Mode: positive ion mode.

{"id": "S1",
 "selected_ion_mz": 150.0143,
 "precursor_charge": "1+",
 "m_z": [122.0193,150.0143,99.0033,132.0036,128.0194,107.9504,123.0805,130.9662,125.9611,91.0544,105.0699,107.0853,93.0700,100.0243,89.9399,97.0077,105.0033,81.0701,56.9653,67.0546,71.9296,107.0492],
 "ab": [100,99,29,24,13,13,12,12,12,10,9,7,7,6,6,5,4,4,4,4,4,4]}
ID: Mass differences fit H2O to 132.0036, CO to 122.0193. Retention time: 40 s.

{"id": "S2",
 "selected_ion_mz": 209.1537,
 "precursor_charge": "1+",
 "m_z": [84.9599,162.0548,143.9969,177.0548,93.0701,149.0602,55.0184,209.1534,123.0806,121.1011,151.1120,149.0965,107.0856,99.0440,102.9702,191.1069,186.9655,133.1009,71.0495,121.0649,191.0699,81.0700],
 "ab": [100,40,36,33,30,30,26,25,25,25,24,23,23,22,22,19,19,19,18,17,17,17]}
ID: Likely formula C13H20O2 ([M+H]+, ion C13H21O2+). Retention time: 43 s.
Fragment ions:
- 55.0184 C3H3O+
- 71.0495 C4H7O+
- 81.0700 C6H9+
- 93.0701 C7H9+
- 99.0440 C5H7O2+
- 107.0856 C8H11+
- 121.0649 C8H9O+
- 121.1011 C9H13+
- 123.0806 C8H11O+
- 133.1009 C10H13+
- 149.0965 C10H13O+
- 151.1120 C10H15O+
- 209.1534 precursor

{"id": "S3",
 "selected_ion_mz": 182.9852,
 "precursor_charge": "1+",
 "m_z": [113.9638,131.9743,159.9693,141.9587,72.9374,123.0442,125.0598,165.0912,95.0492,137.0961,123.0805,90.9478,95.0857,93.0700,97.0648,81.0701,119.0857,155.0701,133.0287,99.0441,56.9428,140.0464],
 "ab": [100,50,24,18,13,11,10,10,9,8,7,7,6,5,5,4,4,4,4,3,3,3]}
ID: Reads as iron adduct ion (FeC5H7N2O2+). This scan alone may not settle the call. Retention time: 44 s.

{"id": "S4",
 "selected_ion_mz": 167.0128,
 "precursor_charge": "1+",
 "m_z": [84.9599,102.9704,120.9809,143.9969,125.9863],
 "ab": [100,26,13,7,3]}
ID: Likely inorganic or metal-containing ion. Retention time: 46 s.

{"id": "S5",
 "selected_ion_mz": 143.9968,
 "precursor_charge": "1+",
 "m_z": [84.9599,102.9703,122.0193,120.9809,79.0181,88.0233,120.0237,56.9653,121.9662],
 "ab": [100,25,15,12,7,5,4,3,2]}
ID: Likely inorganic or metal-containing ion. Retention time: 46 s.

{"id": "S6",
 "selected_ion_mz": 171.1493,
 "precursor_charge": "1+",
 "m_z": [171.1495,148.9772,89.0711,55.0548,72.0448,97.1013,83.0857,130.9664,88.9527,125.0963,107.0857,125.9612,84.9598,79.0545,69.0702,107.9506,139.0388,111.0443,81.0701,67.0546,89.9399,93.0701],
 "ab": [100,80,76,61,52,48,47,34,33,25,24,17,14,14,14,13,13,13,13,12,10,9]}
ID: Likely formula C9H18N2O ([M+H]+, ion C9H19N2O+). Retention time: 48 s.
Candidates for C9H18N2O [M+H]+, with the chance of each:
- 11% 3-Cyclohexyl-1,1-dimethylurea, CN(C)C(=O)NC1CCCCC1
- 89% not listed
Fragment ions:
- 55.0548 C4H7+
- 67.0546 C5H7+
- 69.0702 C5H9+
- 72.0448 C3H6NO+
- 79.0545 C6H7+
- 81.0701 C6H9+
- 83.0857 C6H11+
- 89.0711 C3H9N2O+
- 93.0701 C7H9+
- 97.1013 C7H13+
- 107.0857 C8H11+
- 125.0963 C8H13O+
- 171.1495 precursor

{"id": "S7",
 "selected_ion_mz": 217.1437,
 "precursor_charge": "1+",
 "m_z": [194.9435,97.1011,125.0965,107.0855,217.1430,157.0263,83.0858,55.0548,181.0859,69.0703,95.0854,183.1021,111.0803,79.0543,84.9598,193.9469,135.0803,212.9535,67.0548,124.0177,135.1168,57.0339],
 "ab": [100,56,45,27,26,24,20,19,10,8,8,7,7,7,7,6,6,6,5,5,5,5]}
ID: Likely formula C11H20O4 ([M+H]+, ion C11H21O4+). Retention time: 49 s.
Candidates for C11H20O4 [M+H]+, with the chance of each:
- 11% Dimethyl azelate, COC(=O)CCCCCCCC(=O)OC
- 11% azelaic acid monoethyl ester, CCOC(=O)CCCCCCCC(=O)O
- 78% not listed
Fragment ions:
- 55.0548 C4H7+
- 57.0339 C3H5O+
- 67.0548 C5H7+
- 69.0703 C5H9+
- 79.0543 C6H7+
- 83.0858 C6H11+
- 95.0854 C7H11+
- 97.1011 C7H13+
- 107.0855 C8H11+
- 111.0803 C7H11O+
- 125.0965 C8H13O+
- 135.0803 C9H11O+
- 135.1168 C10H15+
- 183.1021 C10H15O3+
- 217.1430 precursor

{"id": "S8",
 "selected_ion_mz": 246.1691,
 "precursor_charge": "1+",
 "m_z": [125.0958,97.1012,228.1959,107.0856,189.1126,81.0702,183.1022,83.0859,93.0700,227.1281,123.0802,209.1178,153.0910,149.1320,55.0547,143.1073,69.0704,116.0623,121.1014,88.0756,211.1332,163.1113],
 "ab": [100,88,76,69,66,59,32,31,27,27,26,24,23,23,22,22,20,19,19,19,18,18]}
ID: Likely formula C12H20O4 ([M+NH4]+, ion C12H24NO4+). Retention time: 50 s.
Fragment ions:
- 55.0547 C4H7+
- 69.0704 C5H9+
- 81.0702 C6H9+
- 83.0859 C6H11+
- 93.0700 C7H9+
- 97.1012 C7H13+
- 107.0856 C8H11+
- 116.0623 C9H8+•
- 121.1014 C9H13+
- 123.0802 C8H11O+
- 125.0958 C8H13O+
- 143.1073 C8H15O2+
- 149.1320 C11H17+
- 153.0910 C9H13O2+
- 163.1113 C11H15O+
- 183.1022 C10H15O3+
- 189.1126 C9H17O4+
- 211.1332 C12H19O3+

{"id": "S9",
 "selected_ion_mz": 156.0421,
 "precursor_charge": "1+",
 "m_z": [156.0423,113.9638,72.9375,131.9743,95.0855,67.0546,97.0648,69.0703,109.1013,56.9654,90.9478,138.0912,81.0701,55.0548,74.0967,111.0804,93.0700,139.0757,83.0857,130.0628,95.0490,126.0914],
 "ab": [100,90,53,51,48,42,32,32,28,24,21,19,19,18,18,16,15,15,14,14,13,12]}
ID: Composition C8H7NNaO+; not identified further. This ion alone may not settle the call. Much of the strong signal is not assigned to this ion. Retention time: 51 s.

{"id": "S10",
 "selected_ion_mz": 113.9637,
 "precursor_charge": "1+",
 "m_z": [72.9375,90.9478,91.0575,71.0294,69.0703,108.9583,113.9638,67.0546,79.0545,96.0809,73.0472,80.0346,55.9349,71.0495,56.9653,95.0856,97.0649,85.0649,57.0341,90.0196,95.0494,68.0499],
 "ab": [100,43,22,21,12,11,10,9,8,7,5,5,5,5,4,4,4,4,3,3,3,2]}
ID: Reads as iron adduct ion (FeC2H4NO+). Retention time: 51 s.

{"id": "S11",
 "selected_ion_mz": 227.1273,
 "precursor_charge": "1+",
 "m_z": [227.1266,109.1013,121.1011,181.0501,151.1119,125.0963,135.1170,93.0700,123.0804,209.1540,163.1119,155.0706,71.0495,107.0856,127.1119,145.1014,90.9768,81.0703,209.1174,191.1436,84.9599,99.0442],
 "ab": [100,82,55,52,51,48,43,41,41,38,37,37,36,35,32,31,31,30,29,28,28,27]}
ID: Likely formula C12H18O4 ([M+H]+, ion C12H19O4+). Retention time: 51 s.
Fragment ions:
- 71.0495 C4H7O+
- 81.0703 C6H9+
- 93.0700 C7H9+
- 99.0442 C5H7O2+
- 107.0856 C8H11+
- 109.1013 C8H13+
- 121.1011 C9H13+
- 123.0804 C8H11O+
- 125.0963 C8H13O+
- 127.1119 C8H15O+
- 135.1170 C10H15+
- 145.1014 C11H13+
- 151.1119 C10H15O+
- 155.0706 C8H11O3+
- 163.1119 C11H15O+
- 209.1174 C12H17O3+
- 227.1266 precursor

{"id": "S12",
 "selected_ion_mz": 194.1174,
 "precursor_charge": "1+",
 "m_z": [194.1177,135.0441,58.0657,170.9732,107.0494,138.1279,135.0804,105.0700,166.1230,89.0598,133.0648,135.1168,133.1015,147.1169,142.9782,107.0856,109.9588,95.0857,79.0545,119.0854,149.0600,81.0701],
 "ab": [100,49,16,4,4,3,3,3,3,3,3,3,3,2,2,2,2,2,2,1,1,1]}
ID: Composition C11H16NO2+; not identified further. This scan alone may not settle the call. Retention time: 52 s.
Fragment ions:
- 95.0857 C7H11+
- 105.0700 C8H9+
- 107.0494 C7H7O+
- 107.0856 C8H11+
- 133.0648 C9H9O+
- 133.1015 C10H13+
- 135.0441 C8H7O2+
- 135.0804 C9H11O+
- 135.1168 C10H15+
- 166.1230 C10H16NO+
- 194.1177 precursor

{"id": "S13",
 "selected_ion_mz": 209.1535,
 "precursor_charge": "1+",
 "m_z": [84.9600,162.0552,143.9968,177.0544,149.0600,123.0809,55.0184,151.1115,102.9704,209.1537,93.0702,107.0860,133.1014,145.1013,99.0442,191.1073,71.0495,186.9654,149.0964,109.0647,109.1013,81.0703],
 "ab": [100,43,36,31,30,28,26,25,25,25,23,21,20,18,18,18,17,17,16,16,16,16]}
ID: Likely formula C13H20O2 ([M+H]+, ion C13H21O2+). Retention time: 54 s.
Fragment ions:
- 55.0184 C3H3O+
- 71.0495 C4H7O+
- 81.0703 C6H9+
- 93.0702 C7H9+
- 99.0442 C5H7O2+
- 107.0860 C8H11+
- 109.0647 C7H9O+
- 109.1013 C8H13+
- 123.0809 C8H11O+
- 133.1014 C10H13+
- 145.1013 C11H13+
- 149.0964 C10H13O+
- 151.1115 C10H15O+
- 209.1537 precursor

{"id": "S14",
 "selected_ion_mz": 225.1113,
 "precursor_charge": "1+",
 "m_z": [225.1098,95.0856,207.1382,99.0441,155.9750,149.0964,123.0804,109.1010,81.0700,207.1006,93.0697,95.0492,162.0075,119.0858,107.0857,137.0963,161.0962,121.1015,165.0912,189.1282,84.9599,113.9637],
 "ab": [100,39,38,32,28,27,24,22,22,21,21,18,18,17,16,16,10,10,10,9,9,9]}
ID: Mass differences fit H2O to 207.1006, C2H4O2 to 165.0912, CH2O2 + H2O to 161.0962, C5H8O4 to 93.0697. Low-mass fragments fit 149.0964 C10H13O+, 121.1015 C9H13+, 119.0858 C9H11+, 109.1010 C8H13+, 107.0857 C8H11+, 95.0856 C7H11+, 93.0697 C7H9+, 81.0700 C6H9+. Retention time: 54 s.

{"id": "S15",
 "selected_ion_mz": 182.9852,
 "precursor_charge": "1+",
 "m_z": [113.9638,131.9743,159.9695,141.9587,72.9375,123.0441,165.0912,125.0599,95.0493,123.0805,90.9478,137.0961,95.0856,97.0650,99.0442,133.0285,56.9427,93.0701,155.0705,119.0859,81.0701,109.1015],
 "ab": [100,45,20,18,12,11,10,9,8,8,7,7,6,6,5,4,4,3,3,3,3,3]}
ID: Reads as iron adduct ion (FeC5H7N2O2+). This scan alone may not settle the call. Retention time: 55 s.

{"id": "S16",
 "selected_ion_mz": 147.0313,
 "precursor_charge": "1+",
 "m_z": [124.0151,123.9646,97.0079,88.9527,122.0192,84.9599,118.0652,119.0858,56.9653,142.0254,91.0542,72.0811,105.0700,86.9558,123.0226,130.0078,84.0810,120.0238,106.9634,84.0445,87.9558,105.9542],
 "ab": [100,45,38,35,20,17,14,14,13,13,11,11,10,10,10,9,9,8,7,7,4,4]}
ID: Low-mass fragments fit 84.0445 C4H6NO+. Retention time: 55 s.

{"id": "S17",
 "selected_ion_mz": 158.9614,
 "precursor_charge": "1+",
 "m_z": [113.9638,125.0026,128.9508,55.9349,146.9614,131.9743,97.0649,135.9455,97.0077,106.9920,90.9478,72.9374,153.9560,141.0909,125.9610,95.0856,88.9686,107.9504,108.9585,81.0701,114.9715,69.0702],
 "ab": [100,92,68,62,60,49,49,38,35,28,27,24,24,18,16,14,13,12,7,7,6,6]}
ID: Likely inorganic or metal-containing ion. Retention time: 56 s.

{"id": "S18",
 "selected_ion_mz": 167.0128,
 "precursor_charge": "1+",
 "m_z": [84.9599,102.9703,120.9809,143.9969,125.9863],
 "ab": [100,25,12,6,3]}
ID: Likely inorganic or metal-containing ion. Retention time: 57 s.

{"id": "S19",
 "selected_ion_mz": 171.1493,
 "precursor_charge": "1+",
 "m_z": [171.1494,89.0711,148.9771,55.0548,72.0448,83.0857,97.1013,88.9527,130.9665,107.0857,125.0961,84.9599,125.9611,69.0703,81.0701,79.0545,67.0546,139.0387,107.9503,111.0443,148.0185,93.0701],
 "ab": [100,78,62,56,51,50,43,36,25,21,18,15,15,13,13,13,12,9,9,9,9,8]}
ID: Likely formula C9H18N2O ([M+H]+, ion C9H19N2O+). Retention time: 58 s.
Candidates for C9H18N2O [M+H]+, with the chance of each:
- 11% 3-Cyclohexyl-1,1-dimethylurea, CN(C)C(=O)NC1CCCCC1
- 89% not listed
Fragment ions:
- 55.0548 C4H7+
- 67.0546 C5H7+
- 69.0703 C5H9+
- 72.0448 C3H6NO+
- 79.0545 C6H7+
- 81.0701 C6H9+
- 83.0857 C6H11+
- 89.0711 C3H9N2O+
- 93.0701 C7H9+
- 97.1013 C7H13+
- 107.0857 C8H11+
- 125.0961 C8H13O+
- 171.1494 precursor

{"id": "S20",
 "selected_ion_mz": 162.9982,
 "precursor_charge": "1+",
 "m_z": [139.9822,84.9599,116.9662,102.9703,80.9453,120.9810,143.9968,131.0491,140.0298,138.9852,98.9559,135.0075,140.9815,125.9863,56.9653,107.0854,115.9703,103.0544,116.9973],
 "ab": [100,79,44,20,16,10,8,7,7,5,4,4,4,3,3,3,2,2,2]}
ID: Likely inorganic or metal-containing ion. This scan alone may not settle the call. Retention time: 59 s.

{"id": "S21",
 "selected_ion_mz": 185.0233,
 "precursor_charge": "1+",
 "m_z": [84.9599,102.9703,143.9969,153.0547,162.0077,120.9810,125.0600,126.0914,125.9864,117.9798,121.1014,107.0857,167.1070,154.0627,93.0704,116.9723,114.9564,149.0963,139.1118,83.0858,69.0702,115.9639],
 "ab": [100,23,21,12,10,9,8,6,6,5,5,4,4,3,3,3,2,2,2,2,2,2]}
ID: Reads as calcium adduct ion (CaC6H8N3Na+). Retention time: 59 s.

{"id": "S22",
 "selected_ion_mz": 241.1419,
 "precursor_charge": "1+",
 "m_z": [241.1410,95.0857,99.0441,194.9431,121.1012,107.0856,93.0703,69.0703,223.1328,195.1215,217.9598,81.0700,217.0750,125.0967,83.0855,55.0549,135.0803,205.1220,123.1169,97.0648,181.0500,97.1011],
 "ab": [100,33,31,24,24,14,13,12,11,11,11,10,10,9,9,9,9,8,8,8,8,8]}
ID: Mass differences fit H2O to 223.1328, 2 H2O to 205.1220. Low-mass fragments fit 123.1169 C9H15+, 121.1012 C9H13+, 107.0856 C8H11+, 97.1011 C7H13+, 95.0857 C7H11+, 93.0703 C7H9+, 83.0855 C6H11+, 81.0700 C6H9+, 69.0703 C5H9+, 55.0549 C4H7+. Retention time: 60 s.

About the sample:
Instrument: Q Exactive
Study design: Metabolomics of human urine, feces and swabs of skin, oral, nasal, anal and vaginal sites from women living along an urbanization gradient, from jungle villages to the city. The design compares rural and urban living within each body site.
Run type: blank
Method: C18 positive ESI, Q Exactive
Title: Amerindians UrbanizationGradient
Repository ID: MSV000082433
